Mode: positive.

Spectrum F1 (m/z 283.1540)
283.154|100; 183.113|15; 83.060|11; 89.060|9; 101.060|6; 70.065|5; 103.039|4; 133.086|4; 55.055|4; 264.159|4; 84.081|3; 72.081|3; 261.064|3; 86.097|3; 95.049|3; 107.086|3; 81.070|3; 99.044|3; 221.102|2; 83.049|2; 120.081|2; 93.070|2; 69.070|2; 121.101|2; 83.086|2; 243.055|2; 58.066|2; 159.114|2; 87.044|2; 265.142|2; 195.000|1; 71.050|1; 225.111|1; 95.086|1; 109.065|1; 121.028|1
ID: Small ions: 120.081 C8H10N+, 107.086 C8H11+, 103.039 C4H7O3+, 95.086 C7H11+, 93.070 C7H9+, 89.060 C4H9O2+, 87.044 C4H7O2+, 86.097 C5H12N+, 84.081 C5H10N+, 83.086 C6H11+, 83.060 C4H7N2+, 81.070 C6H9+, 72.081 C4H10N+, 71.050 C4H7O+, 70.065 C4H8N+, 69.070 C5H9+, 58.066 C3H8N+, 55.055 C4H7+. No formula scored well. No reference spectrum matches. tR 1.2 min.

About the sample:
Organism: Homo sapiens
Instrument: Q Exactive
Preparation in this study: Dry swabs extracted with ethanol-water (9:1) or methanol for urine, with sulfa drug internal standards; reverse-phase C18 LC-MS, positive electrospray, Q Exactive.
Clinical group: healthy
Method: C18 positive ESI, Q Exactive
Material: feces
Extract: ethanol-water (9:1)
Data set: Amerindians UrbanizationGradient
MassIVE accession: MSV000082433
